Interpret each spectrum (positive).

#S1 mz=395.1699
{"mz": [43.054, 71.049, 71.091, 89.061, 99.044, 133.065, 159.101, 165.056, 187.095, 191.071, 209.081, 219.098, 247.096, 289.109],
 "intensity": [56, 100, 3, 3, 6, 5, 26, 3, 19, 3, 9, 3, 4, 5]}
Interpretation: Ion formula probably C20H27O8+. Observed at 3.1 min.
Annotated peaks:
  43.054: C3H7+
  71.049: C4H7O+
  99.044: C5H7O2+
  133.065: C9H9O+
  159.101: C8H15O3+
  187.095: C9H15O4+
  209.081: C11H13O4+
  247.096: C14H15O4+
Candidates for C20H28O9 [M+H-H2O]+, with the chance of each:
  18% CCCC(=O)OC(C)C(C)(O)C(=O)OC(C)C(O)c1cc(OC)c2c(c1)OCO2
  82% other

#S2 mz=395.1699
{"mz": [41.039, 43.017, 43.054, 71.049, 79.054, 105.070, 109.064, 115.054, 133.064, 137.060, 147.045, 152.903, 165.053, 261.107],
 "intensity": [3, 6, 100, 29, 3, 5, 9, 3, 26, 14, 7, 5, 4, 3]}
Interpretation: C20H27O8+; most likely C20H26O8 as [M+H]+. No structure assigned. A better scan would help confirm this. Observed at 3.1 min.
Annotated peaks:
  43.017: C2H3O+
  43.054: C3H7+
  71.049: C4H7O+
  105.070: C8H9+
  109.064: C7H9O+
  133.064: C9H9O+
  137.060: C8H9O2+

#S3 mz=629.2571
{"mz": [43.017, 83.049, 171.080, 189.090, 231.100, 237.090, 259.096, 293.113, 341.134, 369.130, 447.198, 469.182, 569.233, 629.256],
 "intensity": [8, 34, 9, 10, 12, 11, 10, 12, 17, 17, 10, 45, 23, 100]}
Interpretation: Ion formula probably C31H42NaO12+. Observed at 3.1 min.
Annotated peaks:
  43.017: C2H3O+
  83.049: C5H7O+
  171.080: C12H11O+
  189.090: C12H13O2+
  231.100: C14H15O3+
  237.090: C16H13O2+
  259.096: C15H15O4+
  293.113: C17H18NaO3+
  341.134: C18H22NaO5+
  569.233: C29H38NaO10+
  629.256: C31H42NaO12+ (precursor)

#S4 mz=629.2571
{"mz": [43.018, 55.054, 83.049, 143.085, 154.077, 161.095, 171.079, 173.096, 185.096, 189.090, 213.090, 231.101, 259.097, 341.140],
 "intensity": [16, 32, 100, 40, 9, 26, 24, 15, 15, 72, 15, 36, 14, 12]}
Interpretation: Ion formula probably C31H42NaO12+. A better scan would help confirm this. Observed at 3.1 min.
Annotated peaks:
  43.018: C2H3O+
  55.054: C4H7+
  83.049: C5H7O+
  143.085: C11H11+
  161.095: C11H13O+
  171.079: C12H11O+
  173.096: C12H13O+
  185.096: C13H13O+
  189.090: C12H13O2+
  213.090: C14H13O2+
  231.101: C14H15O3+
  259.097: C15H15O4+
  341.140: C20H21O5+

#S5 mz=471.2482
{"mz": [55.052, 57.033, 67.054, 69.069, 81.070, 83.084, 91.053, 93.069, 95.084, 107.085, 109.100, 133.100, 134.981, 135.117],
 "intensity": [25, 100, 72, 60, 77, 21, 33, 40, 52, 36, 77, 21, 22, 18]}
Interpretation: C22H41NaO7P+; most likely C22H41O7P as [M+Na]+. No structure assigned. Observed at 3.1 min.
Annotated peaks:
  57.033: C3H5O+
  67.054: C5H7+
  69.069: C5H9+
  81.070: C6H9+
  91.053: C7H7+
  93.069: C7H9+
  107.085: C8H11+
  109.100: C8H13+
  133.100: C10H13+
  134.981: CH5NaO4P+
  135.117: C10H15+
Candidates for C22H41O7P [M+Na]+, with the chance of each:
  30% CCCCCC=CCC=CCCCCCCCC(=O)OCC(O)COP(=O)(O)OC
  3% CCCCCC=CCC=CCCCCCCCC(=O)OC(CO)COP(=O)(O)OC (in silico)
  67% other

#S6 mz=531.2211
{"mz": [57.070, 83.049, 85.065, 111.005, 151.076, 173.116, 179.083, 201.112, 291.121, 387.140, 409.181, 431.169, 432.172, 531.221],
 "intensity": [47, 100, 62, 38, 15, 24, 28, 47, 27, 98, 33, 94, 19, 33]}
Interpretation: [M+Na]+ of C26H36O10; a weak lead is CC=C(C)C(=O)OC(c1cc(OC)c2c(c1)OCO2)C(C)OC(=O)C(C)(O)C(C)OC(=O)CC(C)C or something close to it. A better scan would help confirm this. Observed at 3.1 min.
Annotated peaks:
  57.070: C4H9+
  83.049: C5H7O+
  85.065: C5H9O+
  111.005: C3H4NaO3+
  151.076: C9H11O2+
  173.116: C9H17O3+
  201.112: C10H17O4+
  409.181: C19H30NaO8+
  531.221: C26H36NaO10+ (precursor)
Candidates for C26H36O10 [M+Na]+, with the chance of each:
  15% CC=C(C)C(=O)OC(c1cc(OC)c2c(c1)OCO2)C(C)OC(=O)C(C)(O)C(C)OC(=O)CC(C)C
  3% CC=C(C)C(=O)OC(C)C(C)(O)C(=O)OC(C)C(OC(=O)C(C)CC)c1cc(OC)c2c(c1)OCO2 (in silico)
  82% other

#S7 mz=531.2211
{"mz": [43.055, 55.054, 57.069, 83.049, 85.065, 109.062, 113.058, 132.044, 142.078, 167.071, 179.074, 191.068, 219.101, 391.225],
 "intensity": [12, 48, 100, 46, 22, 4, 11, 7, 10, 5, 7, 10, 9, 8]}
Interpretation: [M+Na]+ of C26H36O10; a weak lead is CC=C(C)C(=O)OC(c1cc(OC)c2c(c1)OCO2)C(C)OC(=O)C(C)(O)C(C)OC(=O)CC(C)C or something close to it. Observed at 3.1 min.
Annotated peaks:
  43.055: C3H7+
  55.054: C4H7+
  57.069: C4H9+
  83.049: C5H7O+
  85.065: C5H9O+
  113.058: C4H10NaO2+
  167.071: C9H11O3+
  191.068: C9H12NaO3+
  219.101: C13H15O3+
  391.225: C24H32NaO3+
Candidates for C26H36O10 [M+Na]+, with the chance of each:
  21% CC=C(C)C(=O)OC(c1cc(OC)c2c(c1)OCO2)C(C)OC(=O)C(C)(O)C(C)OC(=O)CC(C)C
  4% CC=C(C)C(=O)OC(C)C(C)(O)C(=O)OC(C)C(OC(=O)C(C)CC)c1cc(OC)c2c(c1)OCO2 (in silico)
  75% other

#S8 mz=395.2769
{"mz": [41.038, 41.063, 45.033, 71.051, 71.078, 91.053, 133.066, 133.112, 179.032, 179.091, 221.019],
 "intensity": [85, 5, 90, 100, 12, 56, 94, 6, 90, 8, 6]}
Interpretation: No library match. Formula: undetermined. Small ions: 45.033 C2H5O+, 41.038 C3H5+. Observed at 3.1 min.

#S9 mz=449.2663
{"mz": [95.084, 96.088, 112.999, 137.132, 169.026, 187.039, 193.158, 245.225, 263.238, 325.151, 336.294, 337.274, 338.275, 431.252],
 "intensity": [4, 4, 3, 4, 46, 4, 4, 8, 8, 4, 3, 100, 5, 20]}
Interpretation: [M+H]+ of C22H41O7P; a weak lead is CCCCCC=CCC=CCCCCCCCC(=O)OCC(O)COP(=O)(O)OC or something close to it. Class: Glycerophospholipids. Observed at 3.2 min.
Annotated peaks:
  137.132: C10H17+
  169.026: C4H10O5P+
  187.039: C11H7O3+
  193.158: C13H21O+
  245.225: C18H29+
  263.238: C18H31O+
  337.274: C21H37O3+
  431.252: C22H40O6P+
Candidates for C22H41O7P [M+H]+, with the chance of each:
  43% CCCCCC=CCC=CCCCCCCCC(=O)OCC(O)COP(=O)(O)OC
  5% CCCCCC=CCC=CCCCCCCCC(=O)OC(CO)COP(=O)(O)OC (in silico)
  52% other

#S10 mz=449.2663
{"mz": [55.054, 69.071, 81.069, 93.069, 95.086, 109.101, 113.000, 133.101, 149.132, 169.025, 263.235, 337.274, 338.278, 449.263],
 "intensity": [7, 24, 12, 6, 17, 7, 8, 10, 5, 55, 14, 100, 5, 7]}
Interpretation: [M+H]+ of C22H41O7P; a weak lead is CCCCCC=CCC=CCCCCCCCC(=O)OCC(O)COP(=O)(O)OC or something close to it. Observed at 3.2 min.
Annotated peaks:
  55.054: C4H7+
  69.071: C5H9+
  81.069: C6H9+
  93.069: C7H9+
  95.086: C7H11+
  109.101: C8H13+
  113.000: CH6O4P+
  133.101: C10H13+
  149.132: C11H17+
  169.025: C4H10O5P+
  263.235: C18H31O+
  337.274: C21H37O3+
  449.263: C22H42O7P+ (precursor)
Candidates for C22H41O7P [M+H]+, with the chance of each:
  40% CCCCCC=CCC=CCCCCCCCC(=O)OCC(O)COP(=O)(O)OC
  6% CCCCCC=CCC=CCCCCCCCC(=O)OC(CO)COP(=O)(O)OC (in silico)
  54% other

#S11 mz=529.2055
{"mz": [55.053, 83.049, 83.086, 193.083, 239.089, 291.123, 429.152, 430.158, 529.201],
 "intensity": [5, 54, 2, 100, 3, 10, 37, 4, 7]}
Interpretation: Likely Neohelmanthicin A, CC=C(C)C(=O)OC(c1cc(OC)c2c(c1)OCO2)C(C)OC(=O)C(C)(O)C(C)OC(=O)C(C)=CC (C26H34O10, [M+Na]+). Observed at 3.2 min.
Annotated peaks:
  55.053: C4H7+
  83.049: C5H7O+
  193.083: C9H14NaO3+
  291.123: C16H19O5+
  529.201: C26H34NaO10+ (precursor)
Candidates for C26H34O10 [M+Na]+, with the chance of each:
  73% Neohelmanthicin A, CC=C(C)C(=O)OC(c1cc(OC)c2c(c1)OCO2)C(C)OC(=O)C(C)(O)C(C)OC(=O)C(C)=CC
  3% CC=C(C)C(=O)OC(c1cc(OC)c2c(c1)OCO2)C(C)OC(=O)C(C)(OC(=O)C(C)=CC)C(C)O
  24% other

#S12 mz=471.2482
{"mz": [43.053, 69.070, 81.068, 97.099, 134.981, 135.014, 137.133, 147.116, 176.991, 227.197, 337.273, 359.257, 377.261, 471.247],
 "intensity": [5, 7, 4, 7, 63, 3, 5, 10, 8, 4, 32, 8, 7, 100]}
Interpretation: [M+Na]+ of C22H41O7P; a weak lead is CCCCCC=CCC=CCCCCCCCC(=O)OCC(O)COP(=O)(O)OC or something close to it. Class: Glycerophospholipids. Observed at 3.2 min.
Annotated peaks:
  43.053: C3H7+
  69.070: C5H9+
  134.981: CH5NaO4P+
  137.133: C10H17+
  147.116: C11H15+
  176.991: C3H7NaO5P+
  337.273: C21H37O3+
  359.257: C21H36NaO3+
  471.247: C22H41NaO7P+ (precursor)
Candidates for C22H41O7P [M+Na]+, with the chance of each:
  44% CCCCCC=CCC=CCCCCCCCC(=O)OCC(O)COP(=O)(O)OC
  6% CCCCCC=CCC=CCCCCCCCC(=O)OC(CO)COP(=O)(O)OC (in silico)
  50% other

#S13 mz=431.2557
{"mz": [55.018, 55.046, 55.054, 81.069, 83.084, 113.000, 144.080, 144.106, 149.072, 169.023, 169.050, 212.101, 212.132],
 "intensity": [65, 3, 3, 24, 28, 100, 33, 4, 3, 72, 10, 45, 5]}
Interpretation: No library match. Formula: undetermined. Small ions: 169.023 C6H5N2O4+, 81.069 C6H9+, 55.018 C3H3O+. Observed at 3.2 min.

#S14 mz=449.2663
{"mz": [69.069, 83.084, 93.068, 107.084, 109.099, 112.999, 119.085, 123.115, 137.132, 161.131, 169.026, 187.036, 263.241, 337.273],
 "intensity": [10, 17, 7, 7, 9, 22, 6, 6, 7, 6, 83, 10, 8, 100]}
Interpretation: [M+H]+ of C22H41O7P; a weak lead is CCCCCC=CCC=CCCCCCCCC(=O)OCC(O)COP(=O)(O)OC or something close to it. Class: Glycerophospholipids. Observed at 3.2 min.
Annotated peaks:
  69.069: C5H9+
  83.084: C6H11+
  112.999: CH6O4P+
  119.085: C9H11+
  137.132: C10H17+
  169.026: C4H10O5P+
  187.036: C4H12O6P+
  337.273: C21H37O3+
Candidates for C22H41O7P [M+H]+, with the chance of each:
  40% CCCCCC=CCC=CCCCCCCCC(=O)OCC(O)COP(=O)(O)OC
  6% CCCCCC=CCC=CCCCCCCCC(=O)OC(CO)COP(=O)(O)OC (in silico)
  54% other

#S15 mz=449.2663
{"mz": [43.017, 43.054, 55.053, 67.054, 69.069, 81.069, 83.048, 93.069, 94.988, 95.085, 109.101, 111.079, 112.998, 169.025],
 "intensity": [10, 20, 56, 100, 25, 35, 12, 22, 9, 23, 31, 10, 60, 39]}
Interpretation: [M+H]+ of C22H41O7P; a weak lead is CCCCCC=CCC=CCCCCCCCC(=O)OCC(O)COP(=O)(O)OC or something close to it. Class: Glycerophospholipids. Observed at 3.2 min.
Annotated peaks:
  43.017: C2H3O+
  43.054: C3H7+
  55.053: C4H7+
  67.054: C5H7+
  69.069: C5H9+
  81.069: C6H9+
  83.048: C5H7O+
  93.069: C7H9+
  94.988: CH4O3P+
  95.085: C7H11+
  109.101: C8H13+
  111.079: C7H11O+
  169.025: C4H10O5P+
Candidates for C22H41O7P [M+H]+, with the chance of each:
  45% CCCCCC=CCC=CCCCCCCCC(=O)OCC(O)COP(=O)(O)OC
  55% other

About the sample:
Organism: Thapsia garganica
Preparation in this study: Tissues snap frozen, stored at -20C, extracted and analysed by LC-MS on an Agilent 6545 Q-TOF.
Study: Thapsia Chemical Defense
